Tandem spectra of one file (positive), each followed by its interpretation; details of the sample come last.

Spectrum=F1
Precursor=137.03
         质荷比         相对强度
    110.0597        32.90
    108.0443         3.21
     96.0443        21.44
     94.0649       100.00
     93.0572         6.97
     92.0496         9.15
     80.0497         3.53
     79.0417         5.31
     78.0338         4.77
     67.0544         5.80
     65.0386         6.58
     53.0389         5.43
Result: Fragments with one fitting formula: 92.0496 C6H6N+, 65.0386 C5H5+. Formula: undetermined. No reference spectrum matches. Eluted at 21.7 min.

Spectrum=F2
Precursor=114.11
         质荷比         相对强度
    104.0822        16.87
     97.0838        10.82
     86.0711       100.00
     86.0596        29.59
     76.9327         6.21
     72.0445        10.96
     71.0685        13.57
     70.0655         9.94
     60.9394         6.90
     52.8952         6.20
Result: Formula: undetermined. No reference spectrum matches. Eluted at 21.8 min.

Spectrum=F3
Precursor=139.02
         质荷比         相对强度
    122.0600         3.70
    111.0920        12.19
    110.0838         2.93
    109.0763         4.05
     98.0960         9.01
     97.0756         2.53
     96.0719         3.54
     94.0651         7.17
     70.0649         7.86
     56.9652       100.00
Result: Formula: undetermined. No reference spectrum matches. Eluted at 21.5 min.

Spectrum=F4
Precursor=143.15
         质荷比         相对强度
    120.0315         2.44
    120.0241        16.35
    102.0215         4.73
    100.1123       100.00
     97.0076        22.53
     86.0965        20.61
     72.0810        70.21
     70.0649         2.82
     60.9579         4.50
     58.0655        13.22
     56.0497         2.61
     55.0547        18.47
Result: Possibly a dimer of the ion at 72.0810. Formula: undetermined. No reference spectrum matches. Eluted at 21.5 min.

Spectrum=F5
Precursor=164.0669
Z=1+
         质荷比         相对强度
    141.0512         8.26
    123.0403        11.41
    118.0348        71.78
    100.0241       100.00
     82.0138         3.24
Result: Likely magnesium adduct ion: MgC6H10N3O+. Estimated probability 0.56. Eluted at 21.7 min.

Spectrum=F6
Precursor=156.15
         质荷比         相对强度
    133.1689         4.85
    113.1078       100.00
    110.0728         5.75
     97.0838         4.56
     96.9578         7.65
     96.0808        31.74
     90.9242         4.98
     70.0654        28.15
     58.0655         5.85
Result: Fragments with one fitting formula: 113.1078 C6H13N2+, 96.0808 C6H10N+, 70.0654 C4H8N+, 58.0655 C3H8N+. Possible markers: 70.0654 (proline immonium). Formula: undetermined. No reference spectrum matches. Eluted at 21.5 min.

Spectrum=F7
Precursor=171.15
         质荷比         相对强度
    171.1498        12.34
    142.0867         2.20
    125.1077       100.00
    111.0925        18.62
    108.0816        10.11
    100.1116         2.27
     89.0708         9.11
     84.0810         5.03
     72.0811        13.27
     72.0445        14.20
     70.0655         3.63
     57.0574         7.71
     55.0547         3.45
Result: Fragments with one fitting formula: 125.1077 C7H13N2+, 89.0708 C3H9N2O+, 84.0810 C5H10N+, 72.0811 C4H10N+, 72.0445 C3H6NO+. Formula: undetermined. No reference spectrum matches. Eluted at 21.3 min.

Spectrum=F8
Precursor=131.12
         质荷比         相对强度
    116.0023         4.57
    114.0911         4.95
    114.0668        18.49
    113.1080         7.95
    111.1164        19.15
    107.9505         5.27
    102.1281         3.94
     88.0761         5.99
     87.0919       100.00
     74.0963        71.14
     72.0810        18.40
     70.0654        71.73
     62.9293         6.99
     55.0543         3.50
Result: Fragments with one fitting formula: 113.1080 C6H13N2+, 88.0761 C4H10NO+, 87.0919 C4H11N2+, 72.0810 C4H10N+, 70.0654 C4H8N+. Possible markers: 70.0654 (proline immonium). Formula: undetermined. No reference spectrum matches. Eluted at 21.3 min.

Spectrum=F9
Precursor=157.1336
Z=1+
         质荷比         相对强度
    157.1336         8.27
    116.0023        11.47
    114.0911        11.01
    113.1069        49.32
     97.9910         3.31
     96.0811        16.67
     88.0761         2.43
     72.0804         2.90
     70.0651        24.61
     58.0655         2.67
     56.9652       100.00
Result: Fragments with one fitting formula: 113.1069 C6H13N2+, 96.0811 C6H10N+, 70.0651 C4H8N+. Possible markers: 70.0651 (proline immonium). Formula: undetermined. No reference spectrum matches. Eluted at 21.3 min.

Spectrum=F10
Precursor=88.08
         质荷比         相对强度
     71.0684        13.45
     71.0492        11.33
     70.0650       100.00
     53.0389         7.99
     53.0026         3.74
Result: Formula: undetermined. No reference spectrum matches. Eluted at 21.5 min.

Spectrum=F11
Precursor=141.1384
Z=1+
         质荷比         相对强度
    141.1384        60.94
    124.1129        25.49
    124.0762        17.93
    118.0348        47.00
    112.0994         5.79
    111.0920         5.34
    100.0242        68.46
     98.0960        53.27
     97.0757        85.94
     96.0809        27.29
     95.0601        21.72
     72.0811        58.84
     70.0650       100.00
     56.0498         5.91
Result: Fragments with one fitting formula: 111.0920 C6H11N2+, 98.0960 C6H12N+, 97.0757 C5H9N2+, 96.0809 C6H10N+, 72.0811 C4H10N+, 70.0650 C4H8N+, 56.0498 C3H6N+. Possible markers: 70.0650 (proline immonium). Formula: undetermined. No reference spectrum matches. Eluted at 21.8 min.

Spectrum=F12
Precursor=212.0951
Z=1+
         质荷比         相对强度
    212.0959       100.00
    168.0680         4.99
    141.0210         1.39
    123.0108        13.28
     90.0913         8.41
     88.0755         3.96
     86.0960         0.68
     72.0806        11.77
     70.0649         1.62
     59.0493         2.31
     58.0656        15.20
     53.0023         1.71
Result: Fragments with one fitting formula: 90.0913 C4H12NO+, 88.0755 C4H10NO+, 72.0806 C4H10N+, 70.0649 C4H8N+, 59.0493 C3H7O+, 58.0656 C3H8N+. Formula: undetermined. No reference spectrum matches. Eluted at 21.4 min.

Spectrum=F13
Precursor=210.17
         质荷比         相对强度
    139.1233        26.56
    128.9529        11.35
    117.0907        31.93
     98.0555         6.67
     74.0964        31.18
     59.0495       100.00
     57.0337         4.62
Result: Fragments with one fitting formula: 139.1233 C8H15N2+, 74.0964 C4H12N+. Formula: undetermined. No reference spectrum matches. Eluted at 21.4 min.

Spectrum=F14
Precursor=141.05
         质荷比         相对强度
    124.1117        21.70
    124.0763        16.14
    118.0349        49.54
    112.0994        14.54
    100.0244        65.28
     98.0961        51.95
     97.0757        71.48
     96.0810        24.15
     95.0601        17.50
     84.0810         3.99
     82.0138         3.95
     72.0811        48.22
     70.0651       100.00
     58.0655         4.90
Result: Formula: undetermined. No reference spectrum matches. Eluted at 21.8 min.

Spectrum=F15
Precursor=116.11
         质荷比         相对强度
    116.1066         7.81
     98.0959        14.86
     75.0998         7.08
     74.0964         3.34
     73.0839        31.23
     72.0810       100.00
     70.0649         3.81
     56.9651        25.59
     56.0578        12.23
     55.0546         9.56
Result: Formula: undetermined. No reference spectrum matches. Eluted at 21.5 min.

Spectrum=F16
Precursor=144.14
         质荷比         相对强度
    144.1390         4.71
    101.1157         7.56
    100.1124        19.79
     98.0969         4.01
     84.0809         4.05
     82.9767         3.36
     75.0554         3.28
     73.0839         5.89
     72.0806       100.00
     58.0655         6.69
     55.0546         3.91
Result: Fragments with one fitting formula: 100.1124 C6H14N+, 72.0806 C4H10N+, 58.0655 C3H8N+. Formula: undetermined. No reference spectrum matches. Eluted at 21.5 min.

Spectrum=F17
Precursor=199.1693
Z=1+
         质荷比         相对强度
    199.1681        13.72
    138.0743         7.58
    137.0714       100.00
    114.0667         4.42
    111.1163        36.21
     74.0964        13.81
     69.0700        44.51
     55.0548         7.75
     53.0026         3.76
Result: Fragments with one fitting formula: 111.1163 C8H15+, 69.0700 C5H9+, 55.0548 C4H7+. Formula: undetermined. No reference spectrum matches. Eluted at 21.5 min.

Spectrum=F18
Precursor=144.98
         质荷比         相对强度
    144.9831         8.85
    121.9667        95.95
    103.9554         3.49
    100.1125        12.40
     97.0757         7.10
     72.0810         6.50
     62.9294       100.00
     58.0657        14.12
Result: Reads as inorganic or metal-containing ion. Estimated probability 0.80. Eluted at 21.6 min.

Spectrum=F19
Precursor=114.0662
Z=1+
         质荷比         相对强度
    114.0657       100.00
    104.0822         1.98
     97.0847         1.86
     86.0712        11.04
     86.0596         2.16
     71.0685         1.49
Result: Fragments with one fitting formula: 86.0712 C3H8N3+, 86.0596 C4H8NO+. Formula: undetermined. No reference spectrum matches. Eluted at 21.7 min.

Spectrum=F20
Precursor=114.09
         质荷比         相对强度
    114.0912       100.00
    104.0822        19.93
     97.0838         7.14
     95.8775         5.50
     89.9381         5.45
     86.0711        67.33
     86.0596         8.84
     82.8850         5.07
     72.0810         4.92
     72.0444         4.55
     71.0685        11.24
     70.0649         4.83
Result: Fragments with one fitting formula: 86.0711 C3H8N3+, 86.0596 C4H8NO+, 72.0810 C4H10N+, 72.0444 C3H6NO+, 70.0649 C4H8N+. Formula: undetermined. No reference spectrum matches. Eluted at 21.6 min.

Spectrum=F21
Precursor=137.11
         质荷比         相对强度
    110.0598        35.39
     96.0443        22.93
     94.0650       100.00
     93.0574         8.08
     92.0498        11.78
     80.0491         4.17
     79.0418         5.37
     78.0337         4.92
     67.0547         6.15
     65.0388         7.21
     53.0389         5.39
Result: Formula: undetermined. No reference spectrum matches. Eluted at 21.6 min.

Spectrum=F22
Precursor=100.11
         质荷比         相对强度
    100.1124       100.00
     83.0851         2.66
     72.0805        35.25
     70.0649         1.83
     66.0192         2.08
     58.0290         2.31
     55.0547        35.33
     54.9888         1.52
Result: Fragments with one fitting formula: 83.0851 C6H11+, 72.0805 C4H10N+, 70.0649 C4H8N+. Formula: undetermined. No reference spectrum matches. Eluted at 21.7 min.

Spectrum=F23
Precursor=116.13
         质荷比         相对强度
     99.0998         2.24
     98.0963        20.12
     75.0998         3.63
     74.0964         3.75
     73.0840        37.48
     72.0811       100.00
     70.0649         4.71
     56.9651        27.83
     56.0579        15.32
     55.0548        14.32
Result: Fragments with one fitting formula: 72.0811 C4H10N+. Formula: undetermined. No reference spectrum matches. Eluted at 21.5 min.

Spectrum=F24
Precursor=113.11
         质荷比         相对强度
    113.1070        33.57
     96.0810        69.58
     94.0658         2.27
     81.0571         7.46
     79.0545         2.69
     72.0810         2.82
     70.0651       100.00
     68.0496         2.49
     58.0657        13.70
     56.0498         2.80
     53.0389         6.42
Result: Formula: undetermined. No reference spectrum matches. Eluted at 21.4 min.

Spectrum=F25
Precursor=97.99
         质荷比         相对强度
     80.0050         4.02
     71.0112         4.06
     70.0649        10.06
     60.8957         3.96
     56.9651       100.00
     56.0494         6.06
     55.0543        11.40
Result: Formula: undetermined. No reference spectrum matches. Eluted at 21.3 min.

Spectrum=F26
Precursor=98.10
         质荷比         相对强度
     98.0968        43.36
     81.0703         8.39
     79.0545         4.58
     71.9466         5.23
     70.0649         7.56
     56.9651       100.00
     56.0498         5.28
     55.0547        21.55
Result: Formula: undetermined. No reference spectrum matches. Eluted at 21.3 min.

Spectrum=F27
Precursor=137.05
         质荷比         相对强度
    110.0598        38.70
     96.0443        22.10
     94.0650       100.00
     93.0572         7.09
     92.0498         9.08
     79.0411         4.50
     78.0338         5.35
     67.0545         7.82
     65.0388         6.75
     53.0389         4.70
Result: Formula: undetermined. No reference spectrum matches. Eluted at 21.8 min.

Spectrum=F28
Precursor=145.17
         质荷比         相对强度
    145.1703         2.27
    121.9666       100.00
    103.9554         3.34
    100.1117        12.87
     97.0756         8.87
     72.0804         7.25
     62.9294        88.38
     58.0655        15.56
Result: Fragments with one fitting formula: 100.1117 C6H14N+, 72.0804 C4H10N+, 58.0655 C3H8N+. Formula: undetermined. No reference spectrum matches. Eluted at 21.5 min.

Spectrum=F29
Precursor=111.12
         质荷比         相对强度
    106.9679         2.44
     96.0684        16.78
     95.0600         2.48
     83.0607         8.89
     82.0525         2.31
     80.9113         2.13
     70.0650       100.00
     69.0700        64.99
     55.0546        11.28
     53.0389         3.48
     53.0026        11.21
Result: Formula: undetermined. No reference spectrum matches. Eluted at 21.5 min.

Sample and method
Organism: Homo sapiens
Mass spectrometer: Q Exactive
Smoking: NonSmoker
Extract: chloroform/methanol/water (1:3:1)
Material: urine
Method: pHILIC, Q Exactive, positive mode MS/MS
Clinical group: resistant hypertension patients
Title: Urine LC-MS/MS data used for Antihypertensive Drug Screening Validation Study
